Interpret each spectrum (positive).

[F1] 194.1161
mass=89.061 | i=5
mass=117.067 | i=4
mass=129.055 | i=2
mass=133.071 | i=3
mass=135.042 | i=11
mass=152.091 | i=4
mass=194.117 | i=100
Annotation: Best ion formula, uncertain: C11H16NO2+. A better scan would help confirm this. Elutes at 10.4 min.

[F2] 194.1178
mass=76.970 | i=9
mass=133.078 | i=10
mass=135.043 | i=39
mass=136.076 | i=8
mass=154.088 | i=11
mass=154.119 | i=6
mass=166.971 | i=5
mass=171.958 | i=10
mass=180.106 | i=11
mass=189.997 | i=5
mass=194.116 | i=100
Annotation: Best ion formula, uncertain: C11H16NO2+. Elutes at 10.6 min.

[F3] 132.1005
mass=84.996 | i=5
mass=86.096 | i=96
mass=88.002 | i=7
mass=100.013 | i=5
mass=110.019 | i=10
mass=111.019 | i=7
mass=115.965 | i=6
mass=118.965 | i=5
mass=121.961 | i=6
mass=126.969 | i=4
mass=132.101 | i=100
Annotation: Ion C6H14NO2+, likely [M+H]+ of C6H13NO2; structure open. A better scan would help confirm this. (p = 0.91). Elutes at 10.6 min.
Structure candidates for C6H13NO2 [M+H]+, most likely first: Leucine, CC(C)CC(N)C(=O)O, p=16% | Isoleucine, CCC(C)C(N)C(=O)O, p=3% | other, p=81%
Peak assignments: 86.096 C5H12N+ (loss of CH2O2) | 132.101 C6H14NO2+ (precursor)

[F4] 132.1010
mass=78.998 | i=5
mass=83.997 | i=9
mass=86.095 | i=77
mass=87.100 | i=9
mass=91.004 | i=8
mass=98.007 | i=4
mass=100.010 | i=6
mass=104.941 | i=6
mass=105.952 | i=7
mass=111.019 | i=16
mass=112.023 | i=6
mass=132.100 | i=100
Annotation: Ion C6H14NO2+, likely [M+H]+ of C6H13NO2; structure open. A better scan would help confirm this. (p = 0.92). Elutes at 10.6 min.
Structure candidates for C6H13NO2 [M+H]+, most likely first: Leucine, CC(C)CC(N)C(=O)O, p=45% | Isoleucine, CCC(C)C(N)C(=O)O, p=9% | other, p=46%
Peak assignments: 86.095 C5H12N+ (loss of CH2O2) | 132.100 C6H14NO2+ (precursor)

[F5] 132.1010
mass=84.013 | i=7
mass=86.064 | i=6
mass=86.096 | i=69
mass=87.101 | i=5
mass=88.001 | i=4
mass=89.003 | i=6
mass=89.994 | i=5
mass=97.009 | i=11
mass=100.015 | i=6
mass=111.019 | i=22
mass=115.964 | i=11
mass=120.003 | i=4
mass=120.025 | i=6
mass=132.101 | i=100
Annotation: Ion C6H14NO2+, likely [M+H]+ of C6H13NO2; structure open. A better scan would help confirm this. (p = 0.92). Elutes at 10.7 min.
Structure candidates for C6H13NO2 [M+H]+, most likely first: Leucine, CC(C)CC(N)C(=O)O, p=45% | Isoleucine, CCC(C)C(N)C(=O)O, p=9% | other, p=46%
Peak assignments: 86.096 C5H12N+ (loss of CH2O2) | 132.101 C6H14NO2+ (precursor)

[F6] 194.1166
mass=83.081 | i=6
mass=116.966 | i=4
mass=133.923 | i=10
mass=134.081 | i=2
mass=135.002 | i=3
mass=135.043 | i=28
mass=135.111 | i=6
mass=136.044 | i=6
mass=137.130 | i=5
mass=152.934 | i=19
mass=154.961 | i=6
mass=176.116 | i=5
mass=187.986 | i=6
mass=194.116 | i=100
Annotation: Best ion formula, uncertain: C11H16NO2+. Elutes at 10.7 min.

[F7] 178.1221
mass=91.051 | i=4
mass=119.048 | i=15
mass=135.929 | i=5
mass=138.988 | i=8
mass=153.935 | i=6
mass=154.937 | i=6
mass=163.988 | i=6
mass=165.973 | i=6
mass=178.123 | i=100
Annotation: The ion is C11H16NO+. Elutes at 10.7 min.

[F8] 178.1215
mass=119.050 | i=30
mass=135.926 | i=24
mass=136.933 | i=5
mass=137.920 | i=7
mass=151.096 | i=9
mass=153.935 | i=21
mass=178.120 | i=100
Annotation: The ion is C11H16NO+. A better scan would help confirm this. Elutes at 10.7 min.

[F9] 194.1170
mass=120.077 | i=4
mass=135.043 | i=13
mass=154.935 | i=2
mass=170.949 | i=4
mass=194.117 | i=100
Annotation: Best ion formula, uncertain: C11H16NO2+. (p = 0.90). Elutes at 10.7 min.
Peak assignments: 135.043 C8H7O2+ (loss of C3H9N) | 194.117 C11H16NO2+ (precursor)

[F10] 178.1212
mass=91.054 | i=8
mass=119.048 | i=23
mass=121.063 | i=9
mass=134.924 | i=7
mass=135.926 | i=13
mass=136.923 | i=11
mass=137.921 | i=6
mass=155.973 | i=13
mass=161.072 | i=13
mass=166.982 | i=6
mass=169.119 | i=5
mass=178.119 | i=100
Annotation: Mass differences fit C3H9N to 119.048. Fragments with one fitting formula: 91.054 C7H7+. Elutes at 10.7 min.

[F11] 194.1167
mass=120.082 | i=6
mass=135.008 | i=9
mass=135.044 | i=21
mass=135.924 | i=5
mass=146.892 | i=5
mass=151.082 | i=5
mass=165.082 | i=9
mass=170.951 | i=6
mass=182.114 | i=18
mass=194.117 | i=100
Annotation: Best ion formula, uncertain: C11H16NO2+. Elutes at 10.7 min.

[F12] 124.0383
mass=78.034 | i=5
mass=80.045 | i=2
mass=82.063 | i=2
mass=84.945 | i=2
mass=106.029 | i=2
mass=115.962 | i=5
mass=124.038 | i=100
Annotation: Best ion formula, uncertain: C6H6NO2+. A better scan would help confirm this. Elutes at 10.8 min.

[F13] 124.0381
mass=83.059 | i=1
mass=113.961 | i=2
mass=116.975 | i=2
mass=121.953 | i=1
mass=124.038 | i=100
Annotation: Best ion formula, uncertain: C6H6NO2+. A better scan would help confirm this. Elutes at 10.8 min.

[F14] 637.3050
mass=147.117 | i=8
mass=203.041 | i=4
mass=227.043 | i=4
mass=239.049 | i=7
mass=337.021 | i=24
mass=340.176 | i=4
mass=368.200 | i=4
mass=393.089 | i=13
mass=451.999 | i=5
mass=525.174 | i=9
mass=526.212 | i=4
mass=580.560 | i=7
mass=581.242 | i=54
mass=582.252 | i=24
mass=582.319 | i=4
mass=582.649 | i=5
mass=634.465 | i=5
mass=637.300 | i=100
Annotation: Best ion formula, uncertain: C23H46N6NaO13+. A better scan would help confirm this. Elutes at 10.8 min.

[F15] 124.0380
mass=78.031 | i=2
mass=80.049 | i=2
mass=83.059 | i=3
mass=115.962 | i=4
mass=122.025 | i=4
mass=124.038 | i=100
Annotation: Best ion formula, uncertain: C6H6NO2+. Elutes at 10.8 min.

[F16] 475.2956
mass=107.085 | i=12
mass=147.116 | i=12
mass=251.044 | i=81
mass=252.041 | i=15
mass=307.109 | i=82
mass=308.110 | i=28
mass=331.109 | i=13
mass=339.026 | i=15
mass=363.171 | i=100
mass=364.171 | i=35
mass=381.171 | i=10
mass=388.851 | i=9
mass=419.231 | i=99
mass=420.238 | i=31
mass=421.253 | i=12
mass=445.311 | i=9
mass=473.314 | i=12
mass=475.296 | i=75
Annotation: Ion C28H44O4P+, likely [M+H]+ of C28H43O4P; structure open. (p = 0.77). Elutes at 10.8 min.
Structure candidates for C28H43O4P [M+H]+, most likely first: CC(C)(C)CC(C)(C)c1ccc(OP(=O)(O)Oc2ccc(C(C)(C)CC(C)(C)C)cc2)cc1, p=12% | bis(2,4-ditert-butylphenyl) hydrogen phosphate, CC(C)(C)c1ccc(OP(=O)(O)Oc2ccc(C(C)(C)C)cc2C(C)(C)C)c(C(C)(C)C)c1, p=6% | other, p=82%
Peak assignments: 107.085 C8H11+ | 147.116 C11H15+ | 251.044 C12H12O4P+ | 307.109 C16H20O4P+ | 363.171 C20H28O4P+ | 419.231 C24H36O4P+ (loss of C4H8) | 475.296 C28H44O4P+ (precursor)

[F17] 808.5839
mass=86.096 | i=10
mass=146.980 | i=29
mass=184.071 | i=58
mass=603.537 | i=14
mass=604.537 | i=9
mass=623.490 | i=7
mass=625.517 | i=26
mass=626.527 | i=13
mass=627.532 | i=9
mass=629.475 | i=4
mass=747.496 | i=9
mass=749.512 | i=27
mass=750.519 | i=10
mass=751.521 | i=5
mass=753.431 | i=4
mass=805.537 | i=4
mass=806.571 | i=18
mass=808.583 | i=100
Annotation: A weak lead: PC 38:5, C46H82NO8P, [M+H]+. A better scan would help confirm this. (p = 0.67). Elutes at 10.8 min.
Peak assignments: 86.096 C5H12N+ | 184.071 C5H15NO4P+ | 627.532 C41H71O4+ | 749.512 C43H74O8P+ (loss of C3H9N) | 808.583 C46H83NO8P+ (precursor)

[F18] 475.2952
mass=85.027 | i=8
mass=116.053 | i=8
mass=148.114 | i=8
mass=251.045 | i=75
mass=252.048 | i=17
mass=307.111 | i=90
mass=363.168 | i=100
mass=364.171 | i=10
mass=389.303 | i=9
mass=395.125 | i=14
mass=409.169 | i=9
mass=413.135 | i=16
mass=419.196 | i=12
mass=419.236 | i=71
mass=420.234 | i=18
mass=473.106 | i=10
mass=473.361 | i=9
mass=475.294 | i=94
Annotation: Best ion formula, uncertain: C28H44O4P+. Elutes at 10.8 min.

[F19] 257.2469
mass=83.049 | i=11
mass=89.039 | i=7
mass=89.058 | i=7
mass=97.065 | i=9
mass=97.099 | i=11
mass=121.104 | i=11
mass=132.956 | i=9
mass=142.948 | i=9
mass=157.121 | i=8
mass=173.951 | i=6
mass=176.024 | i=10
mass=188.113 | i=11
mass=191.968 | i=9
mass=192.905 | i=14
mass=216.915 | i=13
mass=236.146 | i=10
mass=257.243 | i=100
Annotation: The ion is C16H33O2+. A better scan would help confirm this. Elutes at 10.8 min.

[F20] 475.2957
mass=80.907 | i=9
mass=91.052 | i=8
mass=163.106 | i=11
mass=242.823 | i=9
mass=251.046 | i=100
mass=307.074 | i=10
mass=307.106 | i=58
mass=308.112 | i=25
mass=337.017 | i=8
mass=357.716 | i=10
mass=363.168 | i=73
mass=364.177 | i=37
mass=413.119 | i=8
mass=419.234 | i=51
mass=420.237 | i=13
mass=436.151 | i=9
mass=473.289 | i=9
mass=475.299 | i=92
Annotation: Mass differences fit C4H8 to 419.234. Ranked ion formulas (unconfirmed): C28H44O4P+, score 0.35. Elutes at 10.9 min.

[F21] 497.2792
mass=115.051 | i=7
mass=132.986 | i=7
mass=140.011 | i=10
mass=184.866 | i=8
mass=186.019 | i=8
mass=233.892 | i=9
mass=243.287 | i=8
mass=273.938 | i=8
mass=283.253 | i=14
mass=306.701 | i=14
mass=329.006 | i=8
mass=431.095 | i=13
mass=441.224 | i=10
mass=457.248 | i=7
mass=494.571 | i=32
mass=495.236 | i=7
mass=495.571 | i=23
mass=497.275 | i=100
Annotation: Best ion formula, uncertain: C28H43NaO4P+. This ion alone may not settle the call. Elutes at 10.9 min.

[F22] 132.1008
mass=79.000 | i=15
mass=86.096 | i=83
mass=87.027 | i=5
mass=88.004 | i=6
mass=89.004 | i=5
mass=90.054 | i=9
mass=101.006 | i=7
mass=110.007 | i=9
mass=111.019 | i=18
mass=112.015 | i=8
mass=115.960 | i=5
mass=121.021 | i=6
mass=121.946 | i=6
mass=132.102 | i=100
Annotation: Ion C6H14NO2+, likely [M+H]+ of C6H13NO2; structure open. A better scan would help confirm this. (p = 0.93). Elutes at 11.2 min.
Structure candidates for C6H13NO2 [M+H]+, most likely first: Leucine, CC(C)CC(N)C(=O)O, p=45% | Isoleucine, CCC(C)C(N)C(=O)O, p=9% | other, p=46%
Peak assignments: 86.096 C5H12N+ (loss of CH2O2) | 90.054 C3H8NO2+ (loss of C3H6) | 132.102 C6H14NO2+ (precursor)

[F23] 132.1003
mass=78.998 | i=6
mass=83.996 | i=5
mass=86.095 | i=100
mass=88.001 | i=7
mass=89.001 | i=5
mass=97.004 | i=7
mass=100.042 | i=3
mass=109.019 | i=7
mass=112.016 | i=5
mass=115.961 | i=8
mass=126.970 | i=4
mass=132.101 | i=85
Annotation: Tentatively Leucine, CC(C)CC(N)C(=O)O or a related isomer (C6H13NO2, [M+H]+). (p = 0.51). Elutes at 11.2 min.
Structure candidates for C6H13NO2 [M+H]+, most likely first: Leucine, CC(C)CC(N)C(=O)O, p=51% | Isoleucine, CCC(C)C(N)C(=O)O, p=7% | other, p=42%
Peak assignments: 86.095 C5H12N+ (loss of CH2O2) | 132.101 C6H14NO2+ (precursor)

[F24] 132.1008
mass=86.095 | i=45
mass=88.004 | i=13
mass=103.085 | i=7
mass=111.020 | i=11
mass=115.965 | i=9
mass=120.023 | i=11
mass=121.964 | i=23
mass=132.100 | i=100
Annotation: The ion is C6H14NO2+. A better scan would help confirm this. Elutes at 11.2 min.

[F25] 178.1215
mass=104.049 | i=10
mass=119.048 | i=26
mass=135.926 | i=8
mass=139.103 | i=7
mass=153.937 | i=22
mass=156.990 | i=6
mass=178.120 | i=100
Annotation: The ion is C11H16NO+. Elutes at 11.3 min.

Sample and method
Source: Mus musculus
MS platform: maXis
Preparation in this study: Tissue and fecal extracts in solvent, with extraction solvent blanks, pooled QC and dilution series; LC-MS on a maXis QTOF.
Project: CalTech murine model autism study
Repository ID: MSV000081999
